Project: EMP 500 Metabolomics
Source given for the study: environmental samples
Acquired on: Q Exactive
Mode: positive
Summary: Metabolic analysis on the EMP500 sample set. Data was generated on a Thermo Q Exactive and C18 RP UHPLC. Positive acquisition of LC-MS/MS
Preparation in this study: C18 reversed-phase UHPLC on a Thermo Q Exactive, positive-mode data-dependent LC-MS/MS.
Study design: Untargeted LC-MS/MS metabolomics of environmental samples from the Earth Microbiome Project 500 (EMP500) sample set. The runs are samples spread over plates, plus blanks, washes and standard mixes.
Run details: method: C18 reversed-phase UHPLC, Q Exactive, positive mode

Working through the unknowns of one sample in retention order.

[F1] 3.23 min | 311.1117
73.0288:2 81.0701:3 89.0597:2 93.0699:1 95.0855:1 137.0597:2 163.0390:2 165.0548:8[C9H9O3+ (loss of C6H10O4)] 169.0496:3 179.0702:36[C10H11O3+ (loss of C5H8O4)] 180.0739:2 181.0497:2 191.0340:4 193.0856:1 195.0648:2 205.0496:13[C11H9O4+ (loss of C4H10O3)] 207.0652:6[C11H11O4+ (loss of C4H8O3)] 209.0454:2 209.0807:5[C11H13O4+ (loss of C4H6O3)] 223.0602:2 237.0757:21[C12H13O5+ (loss of C3H6O2)] 238.0785:1 251.0912:100[C13H15O5+ (loss of C2H4O2)] 252.0946:8 279.0859:20[C14H15O6+ (loss of CH4O)] 280.0886:2 293.2110:2 311.1118:29[C15H19O7+ precursor]
Best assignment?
Ion formula probably C15H19O7+. Confidence 0.76.

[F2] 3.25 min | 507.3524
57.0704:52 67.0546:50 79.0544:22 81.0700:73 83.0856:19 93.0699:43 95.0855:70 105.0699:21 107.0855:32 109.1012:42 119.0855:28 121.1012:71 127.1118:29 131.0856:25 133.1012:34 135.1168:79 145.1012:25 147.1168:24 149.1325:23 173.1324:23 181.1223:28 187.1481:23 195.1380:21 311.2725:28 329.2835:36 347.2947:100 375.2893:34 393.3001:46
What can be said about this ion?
Formula candidates: C26H51O9+ (100% of fragment height). The first would be C26H50O9 as [M+H]+. Under C26H51O9+: fragments: 393.3001 C24H41O4+, 375.2893 C24H39O3+, 347.2947 C23H39O2+, 329.2835 C23H37O+, 311.2725 C23H35+, 195.1380 C12H19O2+, 187.1481 C14H19+, 181.1223 C11H17O2+, 173.1324 C13H17+, 149.1325 C11H17+, 147.1168 C11H15+, 145.1012 C11H13+, 135.1168 C10H15+, 133.1012 C10H13+, 131.0856 C10H11+, 127.1118 C8H15O+, 121.1012 C9H13+, 119.0855 C9H11+, 109.1012 C8H13+, 107.0855 C8H11+, 105.0699 C8H9+, 95.0855 C7H11+, 93.0699 C7H9+, 83.0856 C6H11+, 81.0700 C6H9+, 79.0544 C6H7+, 67.0546 C5H7+, 57.0704 C4H9+. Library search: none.

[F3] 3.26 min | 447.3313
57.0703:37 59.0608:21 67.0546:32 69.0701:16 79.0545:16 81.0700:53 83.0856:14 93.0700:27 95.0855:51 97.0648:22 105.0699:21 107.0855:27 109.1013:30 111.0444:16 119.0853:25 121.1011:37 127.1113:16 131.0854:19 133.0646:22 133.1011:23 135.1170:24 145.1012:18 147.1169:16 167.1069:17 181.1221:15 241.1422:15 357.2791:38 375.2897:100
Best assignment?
Formula candidates: C24H47O7+ (96% of fragment height); C25H43N4O3+ (100% of fragment height). The first would be C24H46O7 as [M+H]+. Under C24H47O7+: assigned ions: 375.2897 C24H39O3+, 357.2791 C24H37O2+, 241.1422 C13H21O4+, 181.1221 C11H17O2+, 167.1069 C10H15O2+, 147.1169 C11H15+, 145.1012 C11H13+, 135.1170 C10H15+, 133.1011 C10H13+, 133.0646 C9H9O+, 131.0854 C10H11+, 127.1113 C8H15O+, 121.1011 C9H13+, 119.0853 C9H11+, 111.0444 C6H7O2+, 109.1013 C8H13+, 107.0855 C8H11+, 105.0699 C8H9+, 97.0648 C6H9O+, 95.0855 C7H11+, 93.0700 C7H9+, 83.0856 C6H11+, 81.0700 C6H9+, 79.0545 C6H7+, 69.0701 C5H9+, 67.0546 C5H7+, 57.0703 C4H9+. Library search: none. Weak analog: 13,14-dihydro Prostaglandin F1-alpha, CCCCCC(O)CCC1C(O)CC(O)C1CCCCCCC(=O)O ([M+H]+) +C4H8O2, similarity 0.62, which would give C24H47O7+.

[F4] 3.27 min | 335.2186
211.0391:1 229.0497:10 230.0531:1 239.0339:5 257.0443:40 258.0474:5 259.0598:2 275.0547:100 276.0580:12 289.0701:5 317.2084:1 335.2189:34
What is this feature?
Ion formula C18H32NaO4+; adduct and structure open. This ion alone may not settle the call. Some main peaks are unassigned, so the spectrum may be mixed.

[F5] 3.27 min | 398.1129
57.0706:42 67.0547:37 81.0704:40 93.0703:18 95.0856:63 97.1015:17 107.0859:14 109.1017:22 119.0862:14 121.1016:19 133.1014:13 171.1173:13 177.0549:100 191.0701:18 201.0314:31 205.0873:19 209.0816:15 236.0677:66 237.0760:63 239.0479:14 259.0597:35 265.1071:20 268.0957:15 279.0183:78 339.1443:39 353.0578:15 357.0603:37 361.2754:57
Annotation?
Low-mass fragments fit 171.1173 C13H15+, 133.1014 C10H13+, 121.1016 C9H13+, 119.0862 C9H11+, 109.1017 C8H13+, 107.0859 C8H11+, 97.1015 C7H13+, 95.0856 C7H11+, 93.0703 C7H9+, 81.0704 C6H9+, 67.0547 C5H7+, 57.0706 C4H9+. No formula scored well. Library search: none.

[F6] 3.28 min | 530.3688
57.0340:2 58.0656:6[C3H8N+] 60.0813:3 67.0545:2 69.0701:1 81.0701:2 87.0442:2 95.0855:1 109.1012:2 131.0701:2 140.0682:4 144.1020:8[C7H14NO2+] 162.1126:3 236.1493:100[C10H22NO5+] 237.1524:4 335.2586:1 372.2377:4[C19H34NO6+ (loss of C9H18O2)] 390.2488:17[C19H36NO7+ (loss of C9H16O)] 391.2523:2 393.2607:3 412.2692:3 430.2808:5[C22H40NO7+ (loss of C6H12O)] 476.3372:2 494.3474:10[C28H48NO6+ (loss of 2 H2O)] 495.3532:1 512.3584:19[C28H50NO7+ (loss of H2O)] 513.3598:3 530.3702:7[C28H52NO8+ precursor]
What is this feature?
Tentatively the lipid LDGTS 18:2;O2 (C28H51NO8, [M+H]+). Confidence 0.60.

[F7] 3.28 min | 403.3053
57.0703:72[C4H9+] 67.0545:38[C5H7+] 71.0858:24[C5H11+] 79.0544:19[C6H7+] 81.0700:64[C6H9+] 91.0542:25[C7H7+] 93.0699:42[C7H9+] 95.0855:56[C7H11+] 105.0699:30[C8H9+] 107.0855:32[C8H11+] 109.1012:45[C8H13+] 119.0855:83[C9H11+] 121.1012:55[C9H13+] 127.1117:34[C8H15O+] 131.0855:24[C10H11+] 133.1011:62[C10H13+] 135.1167:21[C10H15+] 137.0961:56[C9H13O+] 141.1273:31[C9H17O+] 147.1168:22[C11H15+] 151.1116:25[C10H15O+] 173.1324:22[C13H17+] 201.1121:24[C10H17O4+] 215.1276:51[C11H19O4+ (loss of C11H24O2)] 295.2412:20 313.2518:27[C22H33O+ (loss of H10O5)] 331.2628:100[C22H35O2+ (loss of H8O4)] 349.2738:87[C22H37O3+ (loss of 3 H2O)]
Which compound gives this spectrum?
Tentatively the lipid FA 22:1;O4 (C22H42O6, [M+H]+). Confidence 0.50.

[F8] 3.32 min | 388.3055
57.0340:5[C3H5O+] 67.0546:11[C5H7+] 69.0703:6[C5H9+] 79.0545:7[C6H7+] 81.0700:16[C6H9+] 89.0598:29 91.0544:6[C7H7+] 93.0698:14[C7H9+] 95.0854:15[C7H11+] 107.0857:8[C8H11+] 109.1012:5[C8H13+] 119.0857:8[C9H11+] 121.1012:7[C9H13+] 133.0861:17 133.1013:6[C10H13+] 135.1167:3 147.1168:5[C11H15+] 177.1130:5 236.9900:3 247.1319:9 255.0655:7 269.0208:7 314.9759:8 329.0413:3 329.1017:100 339.0454:5 357.0600:6 371.2281:5
What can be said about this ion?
Ion C21H42NO5+, likely [M+NH4]+ of C21H38O5; structure open. Confidence 0.86.
